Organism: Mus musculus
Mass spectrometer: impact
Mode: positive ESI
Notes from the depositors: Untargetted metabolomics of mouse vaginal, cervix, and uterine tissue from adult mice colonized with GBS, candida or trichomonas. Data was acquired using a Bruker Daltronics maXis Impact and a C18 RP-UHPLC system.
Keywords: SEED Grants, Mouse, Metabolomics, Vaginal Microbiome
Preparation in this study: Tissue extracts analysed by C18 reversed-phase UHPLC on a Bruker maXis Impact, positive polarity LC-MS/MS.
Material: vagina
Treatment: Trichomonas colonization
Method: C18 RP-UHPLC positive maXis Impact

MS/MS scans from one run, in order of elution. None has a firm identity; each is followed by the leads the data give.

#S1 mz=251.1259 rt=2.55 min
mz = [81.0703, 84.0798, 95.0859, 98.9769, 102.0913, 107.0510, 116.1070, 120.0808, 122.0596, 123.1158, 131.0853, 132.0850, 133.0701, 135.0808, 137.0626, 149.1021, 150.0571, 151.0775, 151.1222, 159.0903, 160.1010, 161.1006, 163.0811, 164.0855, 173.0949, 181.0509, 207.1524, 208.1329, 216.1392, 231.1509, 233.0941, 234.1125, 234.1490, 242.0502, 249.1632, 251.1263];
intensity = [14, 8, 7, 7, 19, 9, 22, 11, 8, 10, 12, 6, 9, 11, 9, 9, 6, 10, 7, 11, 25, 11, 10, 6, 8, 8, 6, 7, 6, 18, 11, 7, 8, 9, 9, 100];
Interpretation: Fragments with one fitting formula: 131.0853 C10H11+, 120.0808 C8H10N+, 116.1070 C6H14NO+, 95.0859 C7H11+, 81.0703 C6H9+. Possible markers: 120.0808 (phenylalanine immonium).

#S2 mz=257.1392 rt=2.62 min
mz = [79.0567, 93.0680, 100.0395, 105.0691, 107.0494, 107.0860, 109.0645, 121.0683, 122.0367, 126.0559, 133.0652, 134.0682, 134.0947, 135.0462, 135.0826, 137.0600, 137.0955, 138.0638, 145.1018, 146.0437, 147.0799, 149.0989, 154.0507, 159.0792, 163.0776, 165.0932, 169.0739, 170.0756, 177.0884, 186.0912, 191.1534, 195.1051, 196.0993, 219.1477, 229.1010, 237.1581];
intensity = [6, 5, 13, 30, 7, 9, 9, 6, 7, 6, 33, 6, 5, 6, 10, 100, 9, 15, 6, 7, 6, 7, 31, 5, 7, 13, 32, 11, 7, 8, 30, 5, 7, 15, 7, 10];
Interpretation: Ion C13H21O5+, likely [M+H]+ of C13H20O5; structure open. Some main peaks are unassigned, so the spectrum may be mixed.

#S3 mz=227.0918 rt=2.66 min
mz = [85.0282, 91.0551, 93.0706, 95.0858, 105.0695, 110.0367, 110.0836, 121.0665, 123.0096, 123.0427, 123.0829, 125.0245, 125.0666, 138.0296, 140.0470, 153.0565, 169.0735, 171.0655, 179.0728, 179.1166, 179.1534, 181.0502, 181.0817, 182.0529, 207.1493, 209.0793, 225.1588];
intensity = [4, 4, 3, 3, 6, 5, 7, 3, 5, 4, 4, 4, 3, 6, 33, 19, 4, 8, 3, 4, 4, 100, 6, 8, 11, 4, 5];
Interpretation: Ion C11H15O5+, likely [M+H]+ of C11H14O5; structure open. This spectrum alone may not be enough to confirm it. (p = 0.70).
Structure candidates for C11H14O5 [M+H]+, most likely first: COc1cc(C(=O)CCO)cc(OC)c1O, p=0.35; 3-hydroxy-1-(3-hydroxy-4,5-dimethoxyphenyl)propan-1-one, COc1cc(C(=O)CCO)cc(O)c1OC, p=0.03; not listed, p=0.62
Peak formulas, by exact mass: 85.0282 C4H5O2+; 91.0551 C7H7+; 105.0695 C8H9+; 125.0245 C6H5O3+; 140.0470 C7H8O3+•; 171.0655 C8H11O4+; 181.0502 C9H9O4+

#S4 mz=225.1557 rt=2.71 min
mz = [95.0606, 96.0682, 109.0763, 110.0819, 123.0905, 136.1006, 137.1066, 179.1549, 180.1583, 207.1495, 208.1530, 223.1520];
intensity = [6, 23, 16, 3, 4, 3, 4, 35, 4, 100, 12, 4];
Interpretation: Unassigned.

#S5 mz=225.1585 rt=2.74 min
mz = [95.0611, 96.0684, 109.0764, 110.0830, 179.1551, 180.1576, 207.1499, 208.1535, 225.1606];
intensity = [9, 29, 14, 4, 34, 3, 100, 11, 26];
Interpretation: Fragments with one fitting formula: 109.0764 C6H9N2+, 95.0611 C5H7N2+.

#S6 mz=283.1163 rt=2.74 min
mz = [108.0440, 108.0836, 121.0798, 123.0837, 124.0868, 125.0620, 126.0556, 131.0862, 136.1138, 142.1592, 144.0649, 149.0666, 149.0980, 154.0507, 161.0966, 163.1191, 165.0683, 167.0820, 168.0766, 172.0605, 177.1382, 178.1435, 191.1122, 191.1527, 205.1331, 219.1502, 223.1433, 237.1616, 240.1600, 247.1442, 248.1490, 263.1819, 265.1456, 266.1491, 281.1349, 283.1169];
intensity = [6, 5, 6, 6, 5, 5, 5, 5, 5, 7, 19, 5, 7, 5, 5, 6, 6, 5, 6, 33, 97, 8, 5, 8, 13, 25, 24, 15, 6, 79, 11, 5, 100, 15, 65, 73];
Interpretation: Fragments with one fitting formula: 168.0766 C7H10N3O2+, 167.0820 C8H11N2O2+, 126.0556 C6H8NO2+, 124.0868 C6H10N3+.

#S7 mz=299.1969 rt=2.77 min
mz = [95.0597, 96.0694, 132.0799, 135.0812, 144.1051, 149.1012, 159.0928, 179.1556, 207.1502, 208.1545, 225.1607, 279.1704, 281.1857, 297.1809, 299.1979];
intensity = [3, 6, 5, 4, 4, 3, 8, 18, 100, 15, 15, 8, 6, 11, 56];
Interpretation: Best ion formula, uncertain: C15H27N2O4+. (p = 0.77).
Peak formulas, by exact mass: 159.0928 C10H11N2+; 207.1502 C12H19N2O+; 225.1607 C12H21N2O2+; 281.1857 C15H25N2O3+; 299.1979 C15H27N2O4+ precursor

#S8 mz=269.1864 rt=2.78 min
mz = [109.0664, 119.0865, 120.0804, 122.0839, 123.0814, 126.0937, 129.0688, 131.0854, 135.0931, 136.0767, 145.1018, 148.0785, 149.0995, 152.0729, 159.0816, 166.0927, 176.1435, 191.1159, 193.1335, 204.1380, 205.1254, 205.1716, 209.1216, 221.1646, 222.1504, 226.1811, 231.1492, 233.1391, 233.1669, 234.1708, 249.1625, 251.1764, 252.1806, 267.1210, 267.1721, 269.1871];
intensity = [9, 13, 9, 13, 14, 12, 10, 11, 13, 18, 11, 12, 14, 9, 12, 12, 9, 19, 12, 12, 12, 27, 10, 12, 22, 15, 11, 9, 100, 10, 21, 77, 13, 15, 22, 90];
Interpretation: Precursor loses H2O to 251.1764, HNCO to 226.1811. Fragments with one fitting formula: 145.1018 C11H13+, 136.0767 C8H10NO+, 131.0854 C10H11+, 123.0814 C8H11O+, 120.0804 C8H10N+. Possible markers: 136.0767 (tyrosine immonium).

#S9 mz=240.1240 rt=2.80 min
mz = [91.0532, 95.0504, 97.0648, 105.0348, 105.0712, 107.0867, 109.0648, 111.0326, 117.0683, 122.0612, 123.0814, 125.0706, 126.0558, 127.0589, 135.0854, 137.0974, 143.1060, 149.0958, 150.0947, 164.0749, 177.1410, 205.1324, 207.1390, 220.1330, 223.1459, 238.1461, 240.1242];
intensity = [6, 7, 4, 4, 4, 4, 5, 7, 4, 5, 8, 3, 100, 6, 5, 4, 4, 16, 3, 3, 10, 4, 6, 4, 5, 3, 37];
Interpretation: Best ion formula, uncertain: C12H18NO4+. (p = 0.55).
Peak formulas, by exact mass: 97.0648 C6H9O+; 109.0648 C7H9O+; 122.0612 C7H8NO+; 123.0814 C8H11O+; 126.0558 C6H8NO2+; 143.1060 C8H15O2+; 149.0958 C10H13O+; 240.1242 C12H18NO4+ precursor

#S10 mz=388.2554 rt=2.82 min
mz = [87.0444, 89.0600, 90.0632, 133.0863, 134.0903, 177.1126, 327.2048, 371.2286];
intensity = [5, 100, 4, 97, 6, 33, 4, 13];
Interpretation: [M+NH4]+ of C16H34O9, probably Octaethylene glycol, OCCOCCOCCOCCOCCOCCOCCOCCO. Class: Organooxygen compounds. (p = 0.90).
Structure candidates for C16H34O9 [M+NH4]+, most likely first: Octaethylene glycol, OCCOCCOCCOCCOCCOCCOCCOCCO, p=0.90; not listed, p=0.10
Peak formulas, by exact mass: 87.0444 C4H7O2+; 89.0600 C4H9O2+ (*CCOCCO); 133.0863 C6H13O3+ (*CCOCCOCCO); 177.1126 C8H17O4+ (*CCOCCOCCOCCO); 371.2286 C16H35O9+

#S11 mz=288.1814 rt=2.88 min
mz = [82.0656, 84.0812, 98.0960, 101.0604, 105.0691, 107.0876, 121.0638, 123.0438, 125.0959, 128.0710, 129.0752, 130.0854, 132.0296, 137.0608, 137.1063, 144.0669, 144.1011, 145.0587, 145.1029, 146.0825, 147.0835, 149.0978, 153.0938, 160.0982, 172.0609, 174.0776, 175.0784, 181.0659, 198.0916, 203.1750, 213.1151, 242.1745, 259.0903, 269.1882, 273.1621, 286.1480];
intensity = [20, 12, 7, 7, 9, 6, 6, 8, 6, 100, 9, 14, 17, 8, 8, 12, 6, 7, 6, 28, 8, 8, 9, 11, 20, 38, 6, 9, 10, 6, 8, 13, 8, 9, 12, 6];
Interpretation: Ion C14H26NO5+, likely [M+H]+ of C14H25NO5; structure open. (p = 0.81).
Peak formulas, by exact mass: 82.0656 C5H8N+; 84.0812 C5H10N+; 98.0960 C6H12N+; 101.0604 C5H9O2+; 105.0691 C8H9+; 123.0438 C7H7O2+; 125.0959 C8H13O+; 128.0710 C6H10NO2+; 132.0296 C4H6NO4+; 137.0608 C8H9O2+; 172.0609 C7H10NO4+; 242.1745 C13H24NO3+

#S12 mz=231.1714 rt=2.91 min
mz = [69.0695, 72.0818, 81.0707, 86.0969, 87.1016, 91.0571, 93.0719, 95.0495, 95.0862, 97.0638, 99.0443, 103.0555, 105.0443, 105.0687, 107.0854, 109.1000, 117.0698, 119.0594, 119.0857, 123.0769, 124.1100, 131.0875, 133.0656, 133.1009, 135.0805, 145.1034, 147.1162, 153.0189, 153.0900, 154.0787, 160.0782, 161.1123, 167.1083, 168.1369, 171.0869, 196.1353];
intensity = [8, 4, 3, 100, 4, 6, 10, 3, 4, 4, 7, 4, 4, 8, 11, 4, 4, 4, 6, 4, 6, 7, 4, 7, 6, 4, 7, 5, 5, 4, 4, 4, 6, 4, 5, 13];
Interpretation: Ion C11H23N2O3+, likely [M+H]+ of C11H22N2O3; structure open. Class: Carboxylic acids and derivatives. (p = 0.80).
Peak formulas, by exact mass: 69.0695 C5H9+; 86.0969 C5H12N+; 95.0862 C7H11+; 99.0443 C5H7O2+; 107.0854 C8H11+; 117.0698 C9H9+; 119.0857 C9H11+; 123.0769 C3H11N2O3+; 133.1009 C10H13+; 135.0805 C9H11O+

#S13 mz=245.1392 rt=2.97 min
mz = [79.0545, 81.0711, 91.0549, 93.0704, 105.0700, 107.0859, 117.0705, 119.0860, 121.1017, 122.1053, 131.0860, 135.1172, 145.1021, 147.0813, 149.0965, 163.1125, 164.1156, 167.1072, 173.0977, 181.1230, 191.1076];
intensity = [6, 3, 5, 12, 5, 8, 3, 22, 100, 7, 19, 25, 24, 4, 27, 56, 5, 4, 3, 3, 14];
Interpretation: Ion C12H21O5+, likely [M+H]+ of C12H20O5; structure open. (p = 0.89).
Peak formulas, by exact mass: 79.0545 C6H7+; 91.0549 C7H7+; 93.0704 C7H9+; 105.0700 C8H9+; 107.0859 C8H11+; 119.0860 C9H11+; 121.1017 C9H13+; 131.0860 C10H11+; 135.1172 C10H15+; 145.1021 C11H13+; 149.0965 C10H13O+; 163.1125 C11H15O+; 167.1072 C10H15O2+; 191.1076 C12H15O2+

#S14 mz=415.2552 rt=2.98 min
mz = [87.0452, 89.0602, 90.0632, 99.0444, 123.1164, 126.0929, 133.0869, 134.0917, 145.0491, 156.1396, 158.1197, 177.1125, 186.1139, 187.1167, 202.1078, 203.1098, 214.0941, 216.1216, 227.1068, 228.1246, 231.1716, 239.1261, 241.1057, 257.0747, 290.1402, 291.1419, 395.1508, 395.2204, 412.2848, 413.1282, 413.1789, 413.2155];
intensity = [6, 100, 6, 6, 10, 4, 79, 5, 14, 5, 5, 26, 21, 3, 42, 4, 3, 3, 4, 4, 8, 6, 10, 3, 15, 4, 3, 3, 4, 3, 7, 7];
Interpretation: [M+H]+ of C18H38O10, probably Nonaethylene glycol, OCCOCCOCCOCCOCCOCCOCCOCCOCCO. (p = 0.76).
Structure candidates for C18H38O10 [M+H]+, most likely first: Nonaethylene glycol, OCCOCCOCCOCCOCCOCCOCCOCCOCCO, p=0.76; not listed, p=0.24
Peak formulas, by exact mass: 87.0452 C4H7O2+; 89.0602 C4H9O2+ (*CCOCCO); 99.0444 C5H7O2+; 123.1164 C9H15+; 133.0869 C6H13O3+ (*CCOCCOCCO); 145.0491 C6H9O4+; 177.1125 C8H17O4+ (*CCOCCOCCOCCO)

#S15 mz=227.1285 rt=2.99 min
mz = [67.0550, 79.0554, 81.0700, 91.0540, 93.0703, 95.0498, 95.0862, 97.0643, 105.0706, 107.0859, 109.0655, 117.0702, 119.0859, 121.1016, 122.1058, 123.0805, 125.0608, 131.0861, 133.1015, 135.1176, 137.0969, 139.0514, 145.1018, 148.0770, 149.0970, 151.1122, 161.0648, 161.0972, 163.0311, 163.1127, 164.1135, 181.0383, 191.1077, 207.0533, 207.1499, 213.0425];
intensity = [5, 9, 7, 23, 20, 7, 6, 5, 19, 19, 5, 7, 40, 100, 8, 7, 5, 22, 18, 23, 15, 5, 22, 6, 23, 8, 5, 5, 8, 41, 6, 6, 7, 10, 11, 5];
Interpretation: Ion C12H19O4+, likely [M+H]+ of C12H18O4; structure open. (p = 0.74).
Peak formulas, by exact mass: 67.0550 C5H7+; 81.0700 C6H9+; 91.0540 C7H7+; 93.0703 C7H9+; 95.0498 C6H7O+; 95.0862 C7H11+; 97.0643 C6H9O+; 105.0706 C8H9+; 107.0859 C8H11+; 109.0655 C7H9O+; 117.0702 C9H9+; 119.0859 C9H11+; 121.1016 C9H13+; 123.0805 C8H11O+; 125.0608 C7H9O2+; 131.0861 C10H11+; 133.1015 C10H13+; 135.1176 C10H15+; 137.0969 C9H13O+; 145.1018 C11H13+; 149.0970 C10H13O+; 151.1122 C10H15O+; 161.0972 C11H13O+; 163.1127 C11H15O+; 191.1077 C12H15O2+

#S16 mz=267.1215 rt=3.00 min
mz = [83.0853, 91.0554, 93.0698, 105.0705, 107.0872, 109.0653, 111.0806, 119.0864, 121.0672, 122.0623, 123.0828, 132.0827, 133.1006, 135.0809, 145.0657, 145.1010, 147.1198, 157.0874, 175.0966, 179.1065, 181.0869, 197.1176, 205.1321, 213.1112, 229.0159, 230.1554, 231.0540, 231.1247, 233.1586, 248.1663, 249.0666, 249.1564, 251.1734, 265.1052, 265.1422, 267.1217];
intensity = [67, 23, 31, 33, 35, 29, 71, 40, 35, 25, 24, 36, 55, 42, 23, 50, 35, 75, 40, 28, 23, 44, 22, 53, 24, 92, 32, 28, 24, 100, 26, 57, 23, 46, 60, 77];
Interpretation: Best ion formula, uncertain: C12H20NaO5+. Another ion of the same compound would help confirm this.
